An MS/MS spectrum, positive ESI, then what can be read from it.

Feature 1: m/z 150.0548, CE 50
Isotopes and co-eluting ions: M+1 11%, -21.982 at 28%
Dominant (>30%): [94.0654 [C6H8N+ loss of C2O2] 122.0601 [C7H8NO+ loss of CO] 150.0550 [C8H8NO2+ (precursor)]]
Intermediate (10-30%): [67.0544 [C5H7+ loss of C3HNO2] 106.0651 [C7H8N+ loss of CO2] 107.9921]
-> Ion formula C8H8NO2+; adduct and structure open. tR 79 s.
Candidates, with the chance of each: Pyridoxal, Cc1ncc(CO)c(C=O)c1O as [M+H-H2O]+, p=0.30; 4-cyclopenta-2,4-dien-1-yl-3H-1,3-oxazol-2-one, O=c1[nH]c(C2C=CC=C2)co1 as [M+H]+, p=0.06; other, p=0.64

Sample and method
Organism or sample type: Homo sapiens (uninfected)
Mass spectrometer: Thermo Orbitrap Exploris 240
Treatment: vehicle (DMSO)
Material: red blood cells
Health: uninfected
Time: 12 h
Sample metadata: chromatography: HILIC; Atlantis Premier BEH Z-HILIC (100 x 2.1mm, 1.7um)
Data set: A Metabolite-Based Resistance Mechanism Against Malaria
